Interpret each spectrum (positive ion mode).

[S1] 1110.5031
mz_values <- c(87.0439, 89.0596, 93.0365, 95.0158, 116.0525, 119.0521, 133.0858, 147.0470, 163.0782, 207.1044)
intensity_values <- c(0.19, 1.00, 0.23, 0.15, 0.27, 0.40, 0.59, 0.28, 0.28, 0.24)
Small ions: 89.0596 C4H9O2+, 87.0439 C4H7O2+. Often a marker: 89.0596 (polyethylene glycol unit); isomers are possible. Observed at 604 s.

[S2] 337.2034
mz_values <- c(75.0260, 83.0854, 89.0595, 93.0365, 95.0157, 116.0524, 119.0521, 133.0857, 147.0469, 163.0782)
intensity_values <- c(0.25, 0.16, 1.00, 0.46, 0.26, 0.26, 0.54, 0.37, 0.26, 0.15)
Small ions: 89.0595 C4H9O2+, 83.0854 C6H11+. Often a marker: 89.0595 (polyethylene glycol unit); isomers are possible. Tentative formulas, best first: C16H33O5S+ (84% of fragment height). Observed at 580 s.

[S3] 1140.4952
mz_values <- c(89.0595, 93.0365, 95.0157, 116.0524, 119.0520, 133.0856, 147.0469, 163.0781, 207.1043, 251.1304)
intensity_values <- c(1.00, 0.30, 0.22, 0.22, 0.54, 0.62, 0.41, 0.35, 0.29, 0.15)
Small ions: 89.0595 C4H9O2+. Often a marker: 89.0595 (polyethylene glycol unit); isomers are possible. Observed at 589 s.

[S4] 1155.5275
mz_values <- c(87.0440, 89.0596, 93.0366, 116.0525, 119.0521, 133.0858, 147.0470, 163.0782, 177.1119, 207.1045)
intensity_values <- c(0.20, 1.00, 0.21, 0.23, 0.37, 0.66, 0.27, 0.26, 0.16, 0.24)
Small ions: 89.0596 C4H9O2+, 87.0440 C4H7O2+. Often a marker: 89.0596 (polyethylene glycol unit); isomers are possible. Observed at 604 s.

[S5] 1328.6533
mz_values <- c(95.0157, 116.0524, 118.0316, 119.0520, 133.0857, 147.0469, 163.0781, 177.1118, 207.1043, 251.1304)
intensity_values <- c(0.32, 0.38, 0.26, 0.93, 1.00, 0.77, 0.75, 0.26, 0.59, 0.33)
No confident match or formula. Observed at 583 s.

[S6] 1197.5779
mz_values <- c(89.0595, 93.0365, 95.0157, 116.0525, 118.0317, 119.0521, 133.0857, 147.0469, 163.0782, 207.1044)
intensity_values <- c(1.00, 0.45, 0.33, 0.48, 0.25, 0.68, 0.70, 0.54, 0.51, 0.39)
Small ions: 89.0595 C4H9O2+. Often a marker: 89.0595 (polyethylene glycol unit); isomers are possible. Observed at 587 s.

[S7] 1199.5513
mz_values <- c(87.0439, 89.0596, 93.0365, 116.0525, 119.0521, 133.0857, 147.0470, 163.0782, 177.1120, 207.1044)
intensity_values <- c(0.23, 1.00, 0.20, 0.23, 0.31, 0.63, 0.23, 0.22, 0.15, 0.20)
Small ions: 89.0596 C4H9O2+, 87.0439 C4H7O2+. Often a marker: 89.0596 (polyethylene glycol unit); isomers are possible. Observed at 603 s.

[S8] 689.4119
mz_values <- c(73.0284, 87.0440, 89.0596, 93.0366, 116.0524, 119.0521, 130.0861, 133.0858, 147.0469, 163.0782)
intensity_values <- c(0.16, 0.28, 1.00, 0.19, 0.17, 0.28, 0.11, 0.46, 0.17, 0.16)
Small ions: 130.0861 C6H12NO2+, 89.0596 C4H9O2+, 87.0440 C4H7O2+, 73.0284 C3H5O2+. Often a marker: 89.0596 (polyethylene glycol unit); isomers are possible. Observed at 599 s.

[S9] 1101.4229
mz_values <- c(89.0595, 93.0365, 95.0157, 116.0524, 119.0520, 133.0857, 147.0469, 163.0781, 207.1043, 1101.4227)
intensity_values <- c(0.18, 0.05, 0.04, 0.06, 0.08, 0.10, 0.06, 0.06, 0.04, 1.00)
Small ions: 89.0595 C4H9O2+. Often a marker: 89.0595 (polyethylene glycol unit); isomers are possible. Observed at 590 s.

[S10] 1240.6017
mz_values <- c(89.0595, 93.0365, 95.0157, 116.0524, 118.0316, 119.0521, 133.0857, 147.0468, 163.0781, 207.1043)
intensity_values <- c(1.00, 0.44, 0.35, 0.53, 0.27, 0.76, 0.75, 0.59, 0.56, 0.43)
Small ions: 89.0595 C4H9O2+. Often a marker: 89.0595 (polyethylene glycol unit); isomers are possible. Observed at 586 s.

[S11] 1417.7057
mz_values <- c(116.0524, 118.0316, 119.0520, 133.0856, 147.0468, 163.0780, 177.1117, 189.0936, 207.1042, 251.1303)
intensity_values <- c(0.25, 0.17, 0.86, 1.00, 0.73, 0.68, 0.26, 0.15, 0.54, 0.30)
Not annotated. Observed at 580 s.

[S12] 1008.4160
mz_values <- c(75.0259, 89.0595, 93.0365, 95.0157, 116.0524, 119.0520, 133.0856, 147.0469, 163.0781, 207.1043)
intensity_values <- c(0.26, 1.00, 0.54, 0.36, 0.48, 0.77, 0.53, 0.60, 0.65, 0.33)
Small ions: 89.0595 C4H9O2+. Often a marker: 89.0595 (polyethylene glycol unit); isomers are possible. Observed at 592 s.

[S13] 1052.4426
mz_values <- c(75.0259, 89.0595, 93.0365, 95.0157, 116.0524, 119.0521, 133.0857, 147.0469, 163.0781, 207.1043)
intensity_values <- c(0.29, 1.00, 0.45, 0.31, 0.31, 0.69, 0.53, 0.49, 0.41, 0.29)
Small ions: 89.0595 C4H9O2+. Often a marker: 89.0595 (polyethylene glycol unit); isomers are possible. Observed at 591 s.

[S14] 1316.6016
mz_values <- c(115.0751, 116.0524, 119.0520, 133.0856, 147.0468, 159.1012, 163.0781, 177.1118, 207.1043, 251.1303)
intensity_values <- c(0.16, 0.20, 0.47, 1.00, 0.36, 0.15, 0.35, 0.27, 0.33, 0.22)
Small ions: 159.1012 C8H15O3+, 115.0751 C6H11O2+. Observed at 585 s.

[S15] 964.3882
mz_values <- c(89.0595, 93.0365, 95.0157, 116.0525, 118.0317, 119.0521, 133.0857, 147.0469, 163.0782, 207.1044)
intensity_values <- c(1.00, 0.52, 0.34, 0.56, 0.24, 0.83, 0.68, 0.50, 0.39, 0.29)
Small ions: 89.0595 C4H9O2+. Often a marker: 89.0595 (polyethylene glycol unit); isomers are possible. Observed at 593 s.

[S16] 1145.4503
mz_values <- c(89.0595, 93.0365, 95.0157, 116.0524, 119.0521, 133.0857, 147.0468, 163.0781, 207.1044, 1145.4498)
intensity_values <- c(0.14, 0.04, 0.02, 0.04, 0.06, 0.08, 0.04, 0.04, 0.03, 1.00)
Small ions: 89.0595 C4H9O2+. Often a marker: 89.0595 (polyethylene glycol unit); isomers are possible. Observed at 590 s.

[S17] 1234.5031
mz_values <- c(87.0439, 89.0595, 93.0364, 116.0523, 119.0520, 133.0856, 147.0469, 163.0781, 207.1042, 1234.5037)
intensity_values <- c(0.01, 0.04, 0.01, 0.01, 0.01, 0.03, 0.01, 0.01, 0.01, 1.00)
Small ions: 89.0595 C4H9O2+, 87.0439 C4H7O2+. Often a marker: 89.0595 (polyethylene glycol unit); isomers are possible. Observed at 588 s.

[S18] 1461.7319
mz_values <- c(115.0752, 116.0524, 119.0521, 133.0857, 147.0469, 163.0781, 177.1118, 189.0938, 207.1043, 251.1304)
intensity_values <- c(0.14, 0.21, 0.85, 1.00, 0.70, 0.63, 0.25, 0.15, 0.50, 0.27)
Small ions: 115.0752 C6H11O2+. Observed at 579 s.

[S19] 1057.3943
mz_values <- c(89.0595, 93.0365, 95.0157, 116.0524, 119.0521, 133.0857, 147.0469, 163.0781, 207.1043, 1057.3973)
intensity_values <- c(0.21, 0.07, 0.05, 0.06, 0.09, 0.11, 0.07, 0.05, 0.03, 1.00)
Small ions: 89.0595 C4H9O2+. Often a marker: 89.0595 (polyethylene glycol unit); isomers are possible. Observed at 592 s.

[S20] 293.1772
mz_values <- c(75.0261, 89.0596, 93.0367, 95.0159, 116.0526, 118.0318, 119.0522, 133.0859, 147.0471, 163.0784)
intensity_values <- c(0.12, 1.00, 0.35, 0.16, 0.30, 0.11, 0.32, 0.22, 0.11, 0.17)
Small ions: 89.0596 C4H9O2+. Often a marker: 89.0596 (polyethylene glycol unit); isomers are possible. Tentative formulas, best first: C14H29O4S+ (78% of fragment height). Observed at 606 s.

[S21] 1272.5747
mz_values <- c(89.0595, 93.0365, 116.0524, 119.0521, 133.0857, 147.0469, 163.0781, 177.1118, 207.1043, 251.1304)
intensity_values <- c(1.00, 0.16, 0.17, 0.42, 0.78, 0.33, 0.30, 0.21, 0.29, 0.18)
Small ions: 89.0595 C4H9O2+. Often a marker: 89.0595 (polyethylene glycol unit); isomers are possible. Observed at 586 s.

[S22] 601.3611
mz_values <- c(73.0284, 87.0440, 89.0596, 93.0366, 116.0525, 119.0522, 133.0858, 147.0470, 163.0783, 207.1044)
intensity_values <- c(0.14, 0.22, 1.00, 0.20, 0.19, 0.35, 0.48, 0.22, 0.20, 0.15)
Small ions: 89.0596 C4H9O2+, 87.0440 C4H7O2+, 73.0284 C3H5O2+. Often a marker: 89.0596 (polyethylene glycol unit); isomers are possible. Observed at 597 s.

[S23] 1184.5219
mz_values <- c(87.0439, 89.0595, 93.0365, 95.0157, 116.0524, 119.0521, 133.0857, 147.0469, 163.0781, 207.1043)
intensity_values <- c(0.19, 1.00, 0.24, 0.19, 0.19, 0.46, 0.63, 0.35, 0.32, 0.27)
Small ions: 89.0595 C4H9O2+, 87.0439 C4H7O2+. Often a marker: 89.0595 (polyethylene glycol unit); isomers are possible. Observed at 588 s.

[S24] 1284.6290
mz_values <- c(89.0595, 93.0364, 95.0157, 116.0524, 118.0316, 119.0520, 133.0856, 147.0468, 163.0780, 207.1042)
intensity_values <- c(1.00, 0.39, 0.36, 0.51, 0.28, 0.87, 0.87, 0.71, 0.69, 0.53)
Small ions: 89.0595 C4H9O2+. Often a marker: 89.0595 (polyethylene glycol unit); isomers are possible. Observed at 584 s.

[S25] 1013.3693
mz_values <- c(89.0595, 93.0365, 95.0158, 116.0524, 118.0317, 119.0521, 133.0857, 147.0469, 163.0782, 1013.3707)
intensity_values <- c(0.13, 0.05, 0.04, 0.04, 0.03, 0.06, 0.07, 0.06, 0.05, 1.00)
Small ions: 89.0595 C4H9O2+. Often a marker: 89.0595 (polyethylene glycol unit); isomers are possible. Observed at 593 s.

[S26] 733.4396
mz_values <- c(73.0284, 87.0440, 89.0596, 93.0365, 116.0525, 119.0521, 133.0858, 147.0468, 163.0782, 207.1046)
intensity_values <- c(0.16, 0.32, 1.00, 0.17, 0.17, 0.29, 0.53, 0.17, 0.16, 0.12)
Small ions: 89.0596 C4H9O2+, 87.0440 C4H7O2+, 73.0284 C3H5O2+. Often a marker: 89.0596 (polyethylene glycol unit); isomers are possible. Observed at 601 s.

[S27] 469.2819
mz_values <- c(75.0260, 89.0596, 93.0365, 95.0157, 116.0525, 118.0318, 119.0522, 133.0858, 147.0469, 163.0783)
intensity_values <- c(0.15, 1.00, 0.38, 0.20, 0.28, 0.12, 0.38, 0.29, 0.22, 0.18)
Small ions: 89.0596 C4H9O2+. Often a marker: 89.0596 (polyethylene glycol unit); isomers are possible. Observed at 599 s.

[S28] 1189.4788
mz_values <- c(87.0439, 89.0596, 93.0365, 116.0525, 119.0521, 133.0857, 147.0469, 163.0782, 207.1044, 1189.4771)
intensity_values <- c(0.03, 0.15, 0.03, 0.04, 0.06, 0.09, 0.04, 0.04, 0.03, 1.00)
Small ions: 89.0596 C4H9O2+, 87.0439 C4H7O2+. Often a marker: 89.0596 (polyethylene glycol unit); isomers are possible. Observed at 589 s.

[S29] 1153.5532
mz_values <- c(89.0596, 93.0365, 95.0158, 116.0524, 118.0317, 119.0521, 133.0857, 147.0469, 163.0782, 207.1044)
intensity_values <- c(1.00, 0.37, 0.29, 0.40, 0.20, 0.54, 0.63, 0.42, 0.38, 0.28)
Small ions: 89.0596 C4H9O2+. Often a marker: 89.0596 (polyethylene glycol unit); isomers are possible. Observed at 588 s.

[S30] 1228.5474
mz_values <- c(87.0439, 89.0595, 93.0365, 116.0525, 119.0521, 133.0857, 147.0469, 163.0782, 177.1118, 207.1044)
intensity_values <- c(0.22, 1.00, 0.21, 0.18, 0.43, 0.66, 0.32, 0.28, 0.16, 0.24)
Small ions: 89.0595 C4H9O2+, 87.0439 C4H7O2+. Often a marker: 89.0595 (polyethylene glycol unit); isomers are possible. Observed at 588 s.

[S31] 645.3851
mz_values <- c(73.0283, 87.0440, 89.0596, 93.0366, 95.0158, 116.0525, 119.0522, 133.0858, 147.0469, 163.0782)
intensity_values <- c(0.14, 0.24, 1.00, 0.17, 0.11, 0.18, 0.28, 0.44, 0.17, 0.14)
Small ions: 89.0596 C4H9O2+, 87.0440 C4H7O2+, 73.0283 C3H5O2+. Often a marker: 89.0596 (polyethylene glycol unit); isomers are possible. Observed at 598 s.

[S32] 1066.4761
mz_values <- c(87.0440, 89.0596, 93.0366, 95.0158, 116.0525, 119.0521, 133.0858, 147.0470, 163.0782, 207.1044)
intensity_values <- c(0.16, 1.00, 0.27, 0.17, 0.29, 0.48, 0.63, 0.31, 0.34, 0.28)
Small ions: 89.0596 C4H9O2+, 87.0440 C4H7O2+. Often a marker: 89.0596 (polyethylene glycol unit); isomers are possible. Observed at 604 s.

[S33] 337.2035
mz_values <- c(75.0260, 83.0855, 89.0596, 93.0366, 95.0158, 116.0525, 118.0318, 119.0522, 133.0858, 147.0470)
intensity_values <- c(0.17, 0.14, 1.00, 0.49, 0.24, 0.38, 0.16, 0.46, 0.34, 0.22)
Small ions: 89.0596 C4H9O2+, 83.0855 C6H11+. Often a marker: 89.0596 (polyethylene glycol unit); isomers are possible. Observed at 606 s.

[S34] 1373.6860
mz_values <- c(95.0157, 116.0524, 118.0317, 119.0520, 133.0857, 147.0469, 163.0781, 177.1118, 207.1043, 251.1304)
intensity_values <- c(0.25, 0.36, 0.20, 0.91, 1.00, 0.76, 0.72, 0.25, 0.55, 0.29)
Unassigned. Observed at 582 s.

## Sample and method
Source given for the study: built environment
Instrument: Q Exactive
Sample: extract: 50% ethanol; setting: research building; surface location: building_door_handle; method: C18 positive ESI Q Exactive Plus; material: metal surface swab
Dataset: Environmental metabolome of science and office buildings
